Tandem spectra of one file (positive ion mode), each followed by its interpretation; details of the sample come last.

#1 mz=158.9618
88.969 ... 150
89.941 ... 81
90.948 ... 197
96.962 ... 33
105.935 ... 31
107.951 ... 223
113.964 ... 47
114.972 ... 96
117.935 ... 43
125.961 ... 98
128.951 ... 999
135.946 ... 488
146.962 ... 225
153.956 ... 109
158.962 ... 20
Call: Reads as inorganic or metal-containing ion. (p = 0.80). Observed at 0.3 min.

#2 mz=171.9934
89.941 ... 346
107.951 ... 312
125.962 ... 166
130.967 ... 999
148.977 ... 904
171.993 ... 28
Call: Reads as inorganic or metal-containing ion. (p = 0.80). Observed at 0.3 min.

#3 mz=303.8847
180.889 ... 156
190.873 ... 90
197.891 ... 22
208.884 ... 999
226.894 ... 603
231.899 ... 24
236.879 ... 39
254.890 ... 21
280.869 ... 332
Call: Reads as inorganic or metal-containing ion. (p = 0.80). Observed at 0.4 min.

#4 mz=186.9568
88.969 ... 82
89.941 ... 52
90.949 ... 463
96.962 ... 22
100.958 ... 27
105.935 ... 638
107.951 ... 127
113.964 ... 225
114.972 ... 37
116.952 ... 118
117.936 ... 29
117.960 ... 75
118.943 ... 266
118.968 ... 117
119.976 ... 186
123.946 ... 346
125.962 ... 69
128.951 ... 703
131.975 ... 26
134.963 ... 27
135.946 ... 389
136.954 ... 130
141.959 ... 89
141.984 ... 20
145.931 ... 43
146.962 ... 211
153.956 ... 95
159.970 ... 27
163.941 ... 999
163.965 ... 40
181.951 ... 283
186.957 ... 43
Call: Reads as inorganic or metal-containing ion. (p = 0.80). Observed at 0.5 min.

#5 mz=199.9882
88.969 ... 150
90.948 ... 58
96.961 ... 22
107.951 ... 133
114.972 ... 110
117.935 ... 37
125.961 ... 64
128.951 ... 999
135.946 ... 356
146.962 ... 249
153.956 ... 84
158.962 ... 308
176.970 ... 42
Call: Reads as inorganic or metal-containing ion. (p = 0.80). Observed at 0.5 min.

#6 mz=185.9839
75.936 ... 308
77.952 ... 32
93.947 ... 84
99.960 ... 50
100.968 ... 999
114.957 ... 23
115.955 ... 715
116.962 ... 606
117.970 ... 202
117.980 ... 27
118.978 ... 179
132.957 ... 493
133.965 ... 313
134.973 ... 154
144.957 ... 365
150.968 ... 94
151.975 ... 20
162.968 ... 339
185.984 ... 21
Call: Reads as inorganic or metal-containing ion. (p = 0.80). Observed at 0.5 min.

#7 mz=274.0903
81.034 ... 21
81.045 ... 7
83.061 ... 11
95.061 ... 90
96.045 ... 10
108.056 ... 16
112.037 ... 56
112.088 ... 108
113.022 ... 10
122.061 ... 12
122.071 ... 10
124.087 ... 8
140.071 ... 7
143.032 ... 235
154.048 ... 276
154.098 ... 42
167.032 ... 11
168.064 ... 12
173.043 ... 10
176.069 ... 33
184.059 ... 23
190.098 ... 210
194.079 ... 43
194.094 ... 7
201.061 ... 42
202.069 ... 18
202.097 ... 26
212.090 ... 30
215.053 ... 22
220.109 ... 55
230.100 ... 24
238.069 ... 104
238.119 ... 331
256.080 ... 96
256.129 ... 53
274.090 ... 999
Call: The ion is C9H17NNaO7+. (p = 0.98). Observed at 0.6 min.
Annotated peaks: 81.034 C5H5O+ | 112.037 C3H7NNaO2+ | 143.032 C4H8NaO4+ | 154.048 C5H9NNaO3+ | 184.059 C6H11NNaO4+ | 194.079 C8H13NNaO3+ | 202.069 C6H13NNaO5+ | 212.090 C8H15NNaO4+ | 230.100 C8H17NNaO5+ | 256.080 C9H15NNaO6+ | 274.090 C9H17NNaO7+ (precursor)

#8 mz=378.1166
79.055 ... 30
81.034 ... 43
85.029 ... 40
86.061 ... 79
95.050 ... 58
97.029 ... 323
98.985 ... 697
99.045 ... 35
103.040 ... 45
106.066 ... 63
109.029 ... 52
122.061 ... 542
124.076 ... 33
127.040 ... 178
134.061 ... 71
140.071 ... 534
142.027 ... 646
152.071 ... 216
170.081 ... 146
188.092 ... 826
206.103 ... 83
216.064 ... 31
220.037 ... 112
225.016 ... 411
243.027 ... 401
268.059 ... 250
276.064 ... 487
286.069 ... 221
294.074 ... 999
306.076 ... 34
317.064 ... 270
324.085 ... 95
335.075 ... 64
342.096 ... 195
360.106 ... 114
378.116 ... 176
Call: Tentative composition C11H25NO11P+. (p = 0.66). Observed at 0.6 min.
Annotated peaks: 81.034 C5H5O+ | 86.061 C4H8NO+ | 95.050 C6H7O+ | 97.029 C5H5O2+ | 98.985 H4O4P+ | 103.040 C4H7O3+ | 106.066 C7H8N+ | 109.029 C6H5O2+ | 122.061 C7H8NO+ | 127.040 C6H7O3+ | 134.061 C8H8NO+ | 140.071 C7H10NO2+ | 142.027 C2H9NO4P+ | 152.071 C8H10NO2+ | 170.081 C8H12NO3+ | 188.092 C8H14NO4+ | 206.103 C8H16NO5+ | 243.027 C6H12O8P+ | 268.059 C8H15NO7P+ | 276.064 C10H15NO6P+ | 286.069 C8H17NO8P+ | 294.074 C10H17NO7P+ | 317.064 C9H18O10P+ | 324.085 C11H19NO8P+ | 335.075 C9H20O11P+ | 342.096 C11H21NO9P+ | 360.106 C11H23NO10P+ | 378.116 C11H25NO11P+ (precursor)
Ranked candidates for C11H24NO11P [M+H]+: O=P(O)(OCCNC1C(O)OC(CO)C(O)C1O)OCC(O)CO (in silico): 0.15 | something else: 0.85

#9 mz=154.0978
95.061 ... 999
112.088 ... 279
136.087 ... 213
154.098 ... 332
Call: Likely N-Acetylhistamine, CC(=O)NCCc1c[nH]cn1 (C7H11N3O, [M+H]+). (p = 0.88). Observed at 0.6 min.
Annotated peaks: 95.061 C5H7N2+ | 112.088 C5H10N3+ | 136.087 C7H10N3+ | 154.098 C7H12N3O+ (precursor)
Ranked candidates for C7H11N3O [M+H]+: N-Acetylhistamine, CC(=O)NCCc1c[nH]cn1: 0.88 | something else: 0.12

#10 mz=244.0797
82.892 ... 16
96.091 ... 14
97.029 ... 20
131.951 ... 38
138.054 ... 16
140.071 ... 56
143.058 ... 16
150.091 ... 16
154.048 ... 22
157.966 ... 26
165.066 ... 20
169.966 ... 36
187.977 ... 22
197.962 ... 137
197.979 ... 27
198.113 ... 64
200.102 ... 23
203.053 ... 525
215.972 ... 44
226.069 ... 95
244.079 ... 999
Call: Likely formula C8H15NO6 ([M+Na]+, ion C8H15NNaO6+). A better scan would help confirm this. (p = 0.74). Observed at 0.6 min.
Annotated peaks: 140.071 C7H10NO2+ | 154.048 C5H9NNaO3+ | 203.053 C6H12NaO6+ | 244.079 C8H15NNaO6+ (precursor)
Ranked candidates for C8H15NO6 [M+Na]+: N-Acetyl-D-Mannosamine, CC(=O)NC(C=O)C(O)C(O)C(O)CO: 0.17 | N-acetylglucosamine, CC(=O)NC1C(O)OC(CO)C(O)C1O: 0.09 | something else: 0.74

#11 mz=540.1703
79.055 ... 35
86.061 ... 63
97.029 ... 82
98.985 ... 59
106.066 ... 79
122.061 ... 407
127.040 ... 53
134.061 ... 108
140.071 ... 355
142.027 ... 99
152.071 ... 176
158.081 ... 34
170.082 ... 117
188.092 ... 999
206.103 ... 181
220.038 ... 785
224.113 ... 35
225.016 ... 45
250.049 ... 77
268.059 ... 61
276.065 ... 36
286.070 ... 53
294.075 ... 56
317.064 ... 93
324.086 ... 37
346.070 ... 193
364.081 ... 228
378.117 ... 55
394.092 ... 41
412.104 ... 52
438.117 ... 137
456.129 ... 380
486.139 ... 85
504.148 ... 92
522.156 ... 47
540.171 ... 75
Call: Candidate ion formulas, none certain: C28H30NO8S+ (100% of fragment height); C19H30N3O15+ (100% of fragment height). If right, neutral C28H29NO8S, [M+H]+. Assuming C28H30NO8S+: fragments: 504.148 C28H26NO6S+, 486.139 C28H24NO5S+, 456.129 C27H22NO4S+, 438.117 C27H20NO3S+, 394.092 C25H16NO2S+, 378.117 C22H20NO3S+, 317.064 C20H13O2S+, 286.070 C19H12NS+, 206.103 C8H16NO5+, 188.092 C8H14NO4+, 170.082 C8H12NO3+, 152.071 C8H10NO2+, 140.071 C7H10NO2+, 134.061 C8H8NO+, 127.040 C6H7O3+, 122.061 C7H8NO+, 106.066 C7H8N+, 97.029 C5H5O2+, 86.061 C4H8NO+. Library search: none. Observed at 0.6 min.

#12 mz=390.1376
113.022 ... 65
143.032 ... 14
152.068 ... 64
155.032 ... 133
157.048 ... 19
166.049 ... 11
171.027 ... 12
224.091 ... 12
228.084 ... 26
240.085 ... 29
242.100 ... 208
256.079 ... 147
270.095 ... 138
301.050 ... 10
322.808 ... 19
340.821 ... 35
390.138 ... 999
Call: Likely formula C14H25NO10 ([M+Na]+, ion C14H25NNaO10+). Another ion of the same compound would help confirm this. (p = 0.82). Observed at 0.6 min.
Annotated peaks: 113.022 C3H6NaO3+ | 143.032 C4H8NaO4+ | 152.068 C6H11NNaO2+ | 155.032 C5H8NaO4+ | 157.048 C5H10NaO4+ | 166.049 C6H9NNaO3+ | 171.027 C5H8NaO5+ | 224.091 C9H15NNaO4+ | 240.085 C9H15NNaO5+ | 242.100 C9H17NNaO5+ | 256.079 C9H15NNaO6+ | 390.138 C14H25NNaO10+ (precursor)

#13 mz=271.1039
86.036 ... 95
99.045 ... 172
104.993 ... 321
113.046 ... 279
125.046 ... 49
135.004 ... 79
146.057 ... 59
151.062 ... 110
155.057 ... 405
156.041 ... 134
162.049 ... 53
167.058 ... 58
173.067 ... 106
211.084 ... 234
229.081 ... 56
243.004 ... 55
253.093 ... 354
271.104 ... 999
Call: Losses from the precursor: H2O to 253.093, C2H4O2 to 211.084, C6H10O4 to 125.046. No confident formula. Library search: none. Observed at 0.7 min.

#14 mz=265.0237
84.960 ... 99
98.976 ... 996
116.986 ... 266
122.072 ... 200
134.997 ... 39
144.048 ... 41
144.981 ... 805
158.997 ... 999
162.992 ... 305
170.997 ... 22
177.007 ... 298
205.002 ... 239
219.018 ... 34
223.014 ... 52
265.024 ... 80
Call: Likely calcium adduct ion: CaC7H13O8+. (p = 0.92). Observed at 0.7 min.

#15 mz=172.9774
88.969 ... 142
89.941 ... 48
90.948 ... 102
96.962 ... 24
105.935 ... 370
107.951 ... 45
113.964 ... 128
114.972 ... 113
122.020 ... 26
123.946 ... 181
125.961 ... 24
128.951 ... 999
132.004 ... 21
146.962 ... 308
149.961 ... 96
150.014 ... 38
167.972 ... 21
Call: Reads as inorganic or metal-containing ion. (p = 0.80). Observed at 0.8 min.

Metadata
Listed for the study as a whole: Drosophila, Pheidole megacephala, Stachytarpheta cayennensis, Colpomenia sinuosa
Mass spectrometer: Q Exactive
Run details: extract: methanol-water (4:1); material: insect; latitude and longitude as deposited: 21.62 N, 158.02 W; method: C18 reverse phase, positive mode, Q Exactive
Data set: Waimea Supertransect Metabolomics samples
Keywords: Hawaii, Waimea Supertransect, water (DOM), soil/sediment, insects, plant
